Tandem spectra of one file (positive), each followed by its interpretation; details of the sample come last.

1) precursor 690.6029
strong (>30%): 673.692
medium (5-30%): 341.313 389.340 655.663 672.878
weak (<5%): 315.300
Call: Tentative composition C43H80NO5+. Some main peaks are unassigned, so the spectrum may be mixed. Elutes at 63.3 min.

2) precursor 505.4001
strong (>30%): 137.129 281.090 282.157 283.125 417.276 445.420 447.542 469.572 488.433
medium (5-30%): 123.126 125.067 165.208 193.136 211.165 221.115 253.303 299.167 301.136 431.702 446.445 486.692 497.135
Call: Tentative composition C30H53N2O4+. A better scan would help confirm this. Some main peaks are unassigned, so the spectrum may be mixed. Elutes at 63.3 min.

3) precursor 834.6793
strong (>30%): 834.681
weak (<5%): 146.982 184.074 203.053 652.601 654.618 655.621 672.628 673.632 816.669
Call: Neutral losses: H2O to 816.669, C6H10O5 to 672.628, C6H12O6 to 654.618. Formula: undetermined. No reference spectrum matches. Elutes at 63.4 min.

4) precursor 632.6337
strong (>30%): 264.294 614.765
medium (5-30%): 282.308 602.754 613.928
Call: Tentative composition C42H82NO2+. A better scan would help confirm this. Some main peaks are unassigned, so the spectrum may be mixed. Elutes at 63.5 min.

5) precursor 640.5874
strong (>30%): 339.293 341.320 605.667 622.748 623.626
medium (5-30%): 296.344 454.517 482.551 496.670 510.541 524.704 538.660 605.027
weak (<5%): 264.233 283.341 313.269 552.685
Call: Tentative composition C39H78NO5+. Some main peaks are unassigned, so the spectrum may be mixed. Elutes at 63.5 min.

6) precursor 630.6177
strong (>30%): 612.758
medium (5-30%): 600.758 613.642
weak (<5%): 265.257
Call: Composition C42H80NO2+; not identified further. A better scan would help confirm this. Some main peaks are unassigned, so the spectrum may be mixed. Elutes at 63.7 min.

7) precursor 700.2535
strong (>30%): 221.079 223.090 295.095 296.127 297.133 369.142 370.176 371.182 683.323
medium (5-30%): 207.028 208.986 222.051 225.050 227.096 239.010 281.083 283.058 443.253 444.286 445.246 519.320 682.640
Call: Reads as siloxane background ion. A better scan would help confirm this. Elutes at 63.8 min.

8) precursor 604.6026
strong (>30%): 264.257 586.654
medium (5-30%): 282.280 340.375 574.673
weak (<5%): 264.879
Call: Composition C40H78NO2+; not identified further. A better scan would help confirm this. Some main peaks are unassigned, so the spectrum may be mixed. Elutes at 63.8 min.

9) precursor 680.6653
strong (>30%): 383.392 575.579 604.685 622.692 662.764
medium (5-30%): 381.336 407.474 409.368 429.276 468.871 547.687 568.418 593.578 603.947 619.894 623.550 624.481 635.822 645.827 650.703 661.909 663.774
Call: Reads as inorganic or metal-containing ion. Elutes at 63.9 min.

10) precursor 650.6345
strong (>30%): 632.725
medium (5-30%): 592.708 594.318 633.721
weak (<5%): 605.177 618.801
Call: Reads as inorganic or metal-containing ion. Elutes at 63.9 min.

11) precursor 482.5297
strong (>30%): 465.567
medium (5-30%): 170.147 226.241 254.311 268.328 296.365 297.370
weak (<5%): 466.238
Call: Composition C32H68NO+; not identified further. A better scan would help confirm this. Some main peaks are unassigned, so the spectrum may be mixed. Elutes at 64.0 min.

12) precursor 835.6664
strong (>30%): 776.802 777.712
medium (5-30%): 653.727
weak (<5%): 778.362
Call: Composition C47H93N2NaO6P+; not identified further. A better scan would help confirm this. Some main peaks are unassigned, so the spectrum may be mixed. Elutes at 64.0 min.

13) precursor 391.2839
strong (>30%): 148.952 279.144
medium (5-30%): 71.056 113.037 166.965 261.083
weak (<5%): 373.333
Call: Tentative composition C24H39O4+. A better scan would help confirm this. Some main peaks are unassigned, so the spectrum may be mixed. Elutes at 64.6 min.

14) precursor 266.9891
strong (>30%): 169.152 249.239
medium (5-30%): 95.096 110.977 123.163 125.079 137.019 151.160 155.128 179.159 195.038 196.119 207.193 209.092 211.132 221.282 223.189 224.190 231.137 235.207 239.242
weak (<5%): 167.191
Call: Reads as inorganic or metal-containing ion. A better scan would help confirm this. Elutes at 64.7 min.

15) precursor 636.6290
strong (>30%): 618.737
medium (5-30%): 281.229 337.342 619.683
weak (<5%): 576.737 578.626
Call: Tentative composition C41H82NO3+. Some main peaks are unassigned, so the spectrum may be mixed. Elutes at 64.7 min.

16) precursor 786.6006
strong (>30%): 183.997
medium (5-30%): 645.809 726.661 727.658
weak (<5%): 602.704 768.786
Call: Tentative composition C44H85NO8P+. A better scan would help confirm this. Some main peaks are unassigned, so the spectrum may be mixed. Elutes at 64.8 min.

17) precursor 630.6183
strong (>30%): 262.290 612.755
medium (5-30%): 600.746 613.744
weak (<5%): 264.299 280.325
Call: Reads as inorganic or metal-containing ion. Elutes at 64.8 min.

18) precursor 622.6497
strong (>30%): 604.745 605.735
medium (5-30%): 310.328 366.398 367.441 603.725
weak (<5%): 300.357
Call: Reads as inorganic or metal-containing ion. Elutes at 64.8 min.

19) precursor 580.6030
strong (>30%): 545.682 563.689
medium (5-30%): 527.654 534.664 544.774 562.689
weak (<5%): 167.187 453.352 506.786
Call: Composition C38H78NO2+; not identified further. A better scan would help confirm this. Some main peaks are unassigned, so the spectrum may be mixed. Elutes at 64.9 min.

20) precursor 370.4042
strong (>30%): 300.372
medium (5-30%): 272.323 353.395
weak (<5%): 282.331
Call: Tentative composition C24H52NO+. A better scan would help confirm this. Elutes at 65.1 min.

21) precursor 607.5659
strong (>30%): 607.566 [precursor]
medium (5-30%): 95.085 [C7H11+] 97.101 [C7H13+] 109.101 [C8H13+] 111.117 [C8H15+] 123.117 [C9H15+] 137.133 [C10H17+] 267.268 [C18H35O+]
weak (<5%): 96.089 110.105 125.132 [C9H17+] 151.148 [C11H19+] 165.164 [C12H21+] 179.180 193.195 249.258 [C18H33+] 268.272
Call: Composition C39H75O4+; not identified further. Elutes at 65.2 min.

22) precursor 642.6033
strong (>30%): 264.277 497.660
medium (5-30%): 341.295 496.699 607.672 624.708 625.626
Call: Tentative composition C39H80NO5+. A better scan would help confirm this. Some main peaks are unassigned, so the spectrum may be mixed. Elutes at 65.2 min.

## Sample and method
Organism or sample type: Homo sapiens
Acquired on: LTQ Orbitrap Velos
Preparation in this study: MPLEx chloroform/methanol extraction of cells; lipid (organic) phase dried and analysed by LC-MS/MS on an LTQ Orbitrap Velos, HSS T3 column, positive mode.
This injection: material: primary lung fibroblasts; time: 0 h; method: lipidomics LC-MS/MS, positive mode, HSS T3, LTQ Orbitrap Velos; treatment: mock infection (no virus)
Data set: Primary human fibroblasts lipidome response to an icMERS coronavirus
